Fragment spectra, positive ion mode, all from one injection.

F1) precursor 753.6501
strong (>30%): 59.061 [C2H7N2+]
medium (5-30%): 88.113 [C5H14N+] 369.351 74.097 [C4H12N+] 370.355
weak (<5%): 147.117 95.086 109.102
Assignment: Best ion formula, uncertain: C48H85N2O4+. This ion alone may not settle the call. Confidence 0.83. Retention 12.9 min.

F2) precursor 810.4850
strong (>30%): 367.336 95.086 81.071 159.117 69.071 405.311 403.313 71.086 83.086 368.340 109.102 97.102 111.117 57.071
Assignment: Low-mass fragments fit 159.117 C12H15+, 111.117 C8H15+, 109.102 C8H13+, 97.102 C7H13+, 95.086 C7H11+, 83.086 C6H11+, 81.071 C6H9+, 71.086 C5H11+, 69.071 C5H9+, 57.071 C4H9+. Formula: undetermined. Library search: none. Retention 12.9 min.

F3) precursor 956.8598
strong (>30%): 88.113 102.128
medium (5-30%): 74.097 85.102 [C6H13+]
weak (<5%): 89.116 103.132
Assignment: Best ion formula, uncertain: C61H114NO6+. This scan alone may not settle the call. Confidence 0.72. Retention 12.9 min.

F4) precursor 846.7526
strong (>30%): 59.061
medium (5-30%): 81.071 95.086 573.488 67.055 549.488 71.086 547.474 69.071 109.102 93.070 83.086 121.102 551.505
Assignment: Composition C53H100NO6+; not identified further. Some main peaks are unassigned, so the spectrum may be mixed. Retention 12.9 min.

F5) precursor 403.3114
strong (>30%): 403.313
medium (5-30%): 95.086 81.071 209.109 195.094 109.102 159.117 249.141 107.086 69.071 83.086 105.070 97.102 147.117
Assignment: Low-mass fragments fit 159.117 C12H15+, 147.117 C11H15+, 109.102 C8H13+, 107.086 C8H11+, 105.070 C8H9+, 97.102 C7H13+, 95.086 C7H11+, 83.086 C6H11+, 81.071 C6H9+, 69.071 C5H9+. Formula candidates: C28H39N2+ 0.20. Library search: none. Retention 13.0 min.

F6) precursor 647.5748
strong (>30%): 647.575 [precursor] 81.071 [C6H9+] 95.086 [C7H11+] 369.352 [C27H45+] 147.117 [C11H15+] 109.102 [C8H13+]
medium (5-30%): 67.055 [C5H7+] 107.086 [C8H11+] 93.071 [C7H9+] 279.232 [C18H31O2+] 161.132 [C12H17+] 359.296 [C24H39O2+] 324.362 135.117 [C10H15+]
Assignment: Tentatively the lipid CE 18:3 (C45H74O2, [M+H]+). Confidence 0.58. Retention 13.0 min.

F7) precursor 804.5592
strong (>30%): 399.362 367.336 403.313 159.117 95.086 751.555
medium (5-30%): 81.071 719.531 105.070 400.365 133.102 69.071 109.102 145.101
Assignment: Low-mass fragments fit 159.117 C12H15+, 145.101 C11H13+, 133.102 C10H13+, 109.102 C8H13+, 105.070 C8H9+, 95.086 C7H11+, 81.071 C6H9+, 69.071 C5H9+. Formula: undetermined. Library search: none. Retention 13.0 min.

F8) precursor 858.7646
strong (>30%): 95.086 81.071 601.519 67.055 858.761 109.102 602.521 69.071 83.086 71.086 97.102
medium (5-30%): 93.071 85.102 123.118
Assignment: Best ion formula, uncertain: C55H101O6+. Retention 13.0 min.

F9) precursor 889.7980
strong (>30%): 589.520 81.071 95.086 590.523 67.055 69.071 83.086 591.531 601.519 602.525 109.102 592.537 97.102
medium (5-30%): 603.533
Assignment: Best ion formula, uncertain: C56H106NO6+. Retention 13.1 min.

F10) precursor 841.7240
strong (>30%): 841.725 [precursor] 59.061
medium (5-30%): 95.086 [C7H11+] 81.070 [C6H9+] 71.086 [C5H11+] 69.071 [C5H9+] 67.055 [C5H7+] 85.102 [C6H13+] 83.086 [C6H11+] 109.102 [C8H13+]
weak (<5%): 97.102 [C7H13+] 121.102 [C9H13+] 577.518 91.936
Assignment: Composition C52H98NaO6+; not identified further. Class: Glycerolipids. Confidence 0.91. Retention 13.1 min.

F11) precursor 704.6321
strong (>30%): 383.367 [C28H47+]
medium (5-30%): 147.117 [C11H15+] 161.133 [C12H17+] 95.086 [C7H11+] 109.102 [C8H13+] 135.117 [C10H15+] 384.371 81.071 [C6H9+] 175.148 [C13H19+] 121.101 [C9H13+] 149.133 [C11H17+] 83.086 [C6H11+] 123.117 [C9H15+] 97.102 [C7H13+]
Assignment: Ion C48H82NO2+, likely [M+NH4]+ of C48H78O2; structure open. Class: Steroids and steroid derivatives. Confidence 0.99. Retention 13.2 min.
Structure candidates for C48H78O2 [M+NH4]+, most likely first: CCCCCC=CCC=CCC=CCCCCCCC(=O)OC1CCC2(C)C(=CCC3C2CCC2(C)C(C(C)C=CC(C)C(C)C)CCC32)C1 0.11; CCC=CCC=CCC=CCC=CCCCCCC(=O)OC1CCC2(C)C(=CCC3C2CCC2(C)C(C(C)CCC(CC)C(C)C)CCC32)C1 0.04; none of these 0.85

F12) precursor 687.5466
strong (>30%): 687.549 [precursor] 369.352 [C27H45+]
medium (5-30%): 91.936 73.047 529.900 69.070 [C5H9+]
Assignment: Likely the lipid CE 18:2 (C45H76O2, [M+K]+). This ion alone may not settle the call. Confidence 0.88. Retention 13.2 min.

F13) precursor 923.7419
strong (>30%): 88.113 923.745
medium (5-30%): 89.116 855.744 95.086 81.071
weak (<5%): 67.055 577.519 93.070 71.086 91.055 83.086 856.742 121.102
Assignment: Composition C57H104KO6+; not identified further. This ion alone may not settle the call. Some main peaks are unassigned, so the spectrum may be mixed. Retention 13.3 min.

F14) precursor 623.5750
strong (>30%): 367.336 [C27H43+] 159.117 [C12H15+]
medium (5-30%): 95.086 [C7H11+] 623.576 [precursor] 161.133 [C12H17+] 81.070 [C6H9+] 173.133 [C13H17+] 368.339 105.070 [C8H9+] 109.102 [C8H13+] 133.102 [C10H13+] 147.117 [C11H15+] 119.086 [C9H11+] 69.071 [C5H9+]
Assignment: Best ion formula, uncertain: C43H75O2+. Class: Steroids and steroid derivatives. Confidence 0.76. Retention 13.3 min.
Structure candidates, most likely first: CCCCCCCCCCCCCCCC(=O)OC1CCC2(C)C(=CC=C3C2CCC2(C)C3CCC2C(C)CCCC(C)C)C1 as [M+H]+ 0.17; CCCCCCCCCCCCCCCC(=O)OC1CCC2(C)C3CCC4(C)C(C(C)CCCC(C)C)CCC4C3CC3OC32C1 as [M+H-H2O]+ 0.04; none of these 0.79

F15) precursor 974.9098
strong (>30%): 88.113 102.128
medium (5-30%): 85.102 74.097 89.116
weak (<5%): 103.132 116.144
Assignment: Low-mass fragments fit 102.128 C6H16N+, 88.113 C5H14N+, 85.102 C6H13+, 74.097 C4H12N+. Formula: undetermined. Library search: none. Retention 13.4 min.

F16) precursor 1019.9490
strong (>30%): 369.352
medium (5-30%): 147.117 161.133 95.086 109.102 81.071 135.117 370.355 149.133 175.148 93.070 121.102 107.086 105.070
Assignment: Low-mass fragments fit 161.133 C12H17+, 149.133 C11H17+, 147.117 C11H15+, 135.117 C10H15+, 121.102 C9H13+, 109.102 C8H13+, 107.086 C8H11+, 105.070 C8H9+, 95.086 C7H11+, 93.070 C7H9+, 81.071 C6H9+. Formula: undetermined. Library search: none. Retention 13.5 min.

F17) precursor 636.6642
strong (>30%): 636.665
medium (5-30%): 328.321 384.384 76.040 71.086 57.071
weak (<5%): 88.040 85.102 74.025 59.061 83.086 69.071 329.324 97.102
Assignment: Formula candidates: C42H86NO2+ 0.82. Under C42H86NO2+: assigned ions: 384.384 C24H50NO2+, 328.321 C20H42NO2+, 97.102 C7H13+, 88.040 C3H6NO2+, 85.102 C6H13+, 83.086 C6H11+, 76.040 C2H6NO2+, 74.025 C2H4NO2+, 71.086 C5H11+, 69.071 C5H9+, 57.071 C4H9+. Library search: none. Retention 13.6 min.

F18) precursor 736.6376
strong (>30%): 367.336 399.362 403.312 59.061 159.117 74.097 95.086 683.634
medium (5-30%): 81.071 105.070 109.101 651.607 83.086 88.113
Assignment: Low-mass fragments fit 159.117 C12H15+, 109.101 C8H13+, 105.070 C8H9+, 95.086 C7H11+, 88.113 C5H14N+, 83.086 C6H11+, 81.071 C6H9+, 74.097 C4H12N+, 59.061 C2H7N2+. Formula: undetermined. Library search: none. Retention 13.6 min.

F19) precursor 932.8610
strong (>30%): 74.097 633.582 [C41H77O4+] 95.086 [C7H11+] 81.071 [C6H9+] 659.598 [C43H79O4+] 102.128 577.519 [C37H69O4+] 88.113 83.086 [C6H11+] 605.550 [C39H73O4+] 69.071 [C5H9+]
medium (5-30%): 67.055 [C5H7+] 97.102 [C7H13+] 71.086 [C5H11+]
Assignment: Best ion formula, uncertain: C59H114NO6+. Confidence 0.74. Retention 13.7 min.

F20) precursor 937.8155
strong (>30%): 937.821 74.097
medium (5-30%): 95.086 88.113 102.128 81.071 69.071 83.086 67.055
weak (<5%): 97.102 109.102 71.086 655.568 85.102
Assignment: Best ion formula, uncertain: C59H110NaO6+. This scan alone may not settle the call. Retention 13.7 min.

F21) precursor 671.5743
strong (>30%): 671.574 [precursor]
medium (5-30%): 369.352 370.355 303.230 [C18H32NaO2+] 147.117 [C11H15+] 161.133 [C12H17+] 95.086 [C7H11+] 81.071 [C6H9+] 135.117 [C10H15+]
weak (<5%): 121.102 [C9H13+] 119.086 [C9H11+] 109.102 [C8H13+] 149.133 [C11H17+] 83.086 [C6H11+]
Assignment: Tentatively the lipid CE 18:2 (C45H76O2, [M+Na]+). This scan alone may not settle the call. Confidence 0.70. Retention 13.8 min.

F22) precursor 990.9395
strong (>30%): 102.128
medium (5-30%): 88.113 74.097 85.102 [C6H13+]
weak (<5%): 95.086 103.132 369.354 81.071
Assignment: Best ion formula, uncertain: C63H124NO6+. This scan alone may not settle the call. Confidence 0.82. Retention 13.8 min.

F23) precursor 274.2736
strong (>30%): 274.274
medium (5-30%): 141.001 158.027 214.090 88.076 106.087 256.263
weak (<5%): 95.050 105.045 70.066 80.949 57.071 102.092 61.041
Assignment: Composition C16H36NO2+; not identified further. Retention 13.9 min.

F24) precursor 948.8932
strong (>30%): 88.113 675.628 [C44H83O4+]
medium (5-30%): 649.612 [C42H81O4+] 95.086 [C7H11+] 577.521 [C37H69O4+] 81.071 [C6H9+] 71.086 [C5H11+] 67.055 [C5H7+] 83.086 [C6H11+] 69.071 [C5H9+] 89.116 109.102 [C8H13+] 85.102 [C6H13+] 97.102 [C7H13+]
Assignment: Best ion formula, uncertain: C60H118NO6+. Confidence 0.79. Retention 14.1 min.

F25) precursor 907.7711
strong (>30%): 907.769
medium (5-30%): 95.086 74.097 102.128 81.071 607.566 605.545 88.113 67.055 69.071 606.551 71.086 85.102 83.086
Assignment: Low-mass fragments fit 102.128 C6H16N+, 95.086 C7H11+, 88.113 C5H14N+, 85.102 C6H13+, 83.086 C6H11+, 81.071 C6H9+, 74.097 C4H12N+, 71.086 C5H11+, 69.071 C5H9+, 67.055 C5H7+. Formula: undetermined. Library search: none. Retention 14.1 min.

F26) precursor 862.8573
strong (>30%): 311.294 [C20H39O2+] 862.859 [precursor]
medium (5-30%): 95.086 [C7H11+] 578.586 [C38H76NO2+] 312.297 69.071 [C5H9+] 283.265 [C18H35O2+] 81.071 [C6H9+] 563.504 71.086 [C5H11+] 83.086 [C6H11+] 85.102 [C6H13+] 88.113 67.055 [C5H7+]
Assignment: Best ion formula, uncertain: C56H112NO4+. Confidence 0.53. Retention 14.2 min.
Structure candidates for C56H108O4 [M+NH4]+, most likely first: 38-[(Z)-octadec-9-enoyl]oxyoctatriacontanoic acid, CCCCCCCCC=CCCCCCCCC(=O)OCCCCCCCCCCCCCCCCCCCCCCCCCCCCCCCCCCCCCC(=O)O 0.24; 36-icos-11-enoyloxyhexatriacontanoic acid, CCCCCCCCC=CCCCCCCCCCC(=O)OCCCCCCCCCCCCCCCCCCCCCCCCCCCCCCCCCCCC(=O)O 0.07; 34-docos-13-enoyloxytetratriacontanoic acid, CCCCCCCCC=CCCCCCCCCCCCC(=O)OCCCCCCCCCCCCCCCCCCCCCCCCCCCCCCCCCC(=O)O 0.04; 32-tetracos-15-enoyloxydotriacontanoic acid, CCCCCCCCC=CCCCCCCCCCCCCCC(=O)OCCCCCCCCCCCCCCCCCCCCCCCCCCCCCCCC(=O)O 0.04; none of these 0.61

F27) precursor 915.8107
strong (>30%): 88.113 [C5H14N+]
medium (5-30%): 91.930 532.533 577.506 277.218 [C18H29O2+] 406.685 83.086 [C6H11+] 258.992 460.064 101.107 [C5H13N2+] 121.101 [C9H13+] 192.818
Assignment: Best ion formula, uncertain: C57H107N2O6+. This ion alone may not settle the call. Confidence 0.83. Retention 14.8 min.

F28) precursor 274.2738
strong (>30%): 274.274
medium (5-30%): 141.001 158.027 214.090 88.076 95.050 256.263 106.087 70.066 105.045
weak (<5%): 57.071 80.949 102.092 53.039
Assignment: Composition C16H36NO2+; not identified further. Retention 15.1 min.

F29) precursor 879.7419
strong (>30%): 879.740 [precursor]
medium (5-30%): 579.529 81.071 [C6H9+] 95.086 [C7H11+] 605.547 [C37H74NaO4+] 578.524 67.055 [C5H7+] 69.071 [C5H9+] 577.517 [C35H70NaO4+] 83.086 [C6H11+] 71.086 [C5H11+] 606.549 109.102 [C8H13+] 97.102 [C7H13+]
Assignment: Best ion formula, uncertain: C55H100NaO6+. Class: Glycerolipids. This scan alone may not settle the call. Confidence 0.76. Retention 15.2 min.

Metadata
Organism: Homo sapiens
Study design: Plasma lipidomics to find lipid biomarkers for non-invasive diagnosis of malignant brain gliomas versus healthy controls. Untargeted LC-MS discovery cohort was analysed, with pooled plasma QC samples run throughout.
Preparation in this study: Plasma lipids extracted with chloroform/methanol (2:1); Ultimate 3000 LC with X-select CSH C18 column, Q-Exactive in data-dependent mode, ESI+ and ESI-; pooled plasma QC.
Extract: chloroform/methanol (2:1)
Material: plasma
Project: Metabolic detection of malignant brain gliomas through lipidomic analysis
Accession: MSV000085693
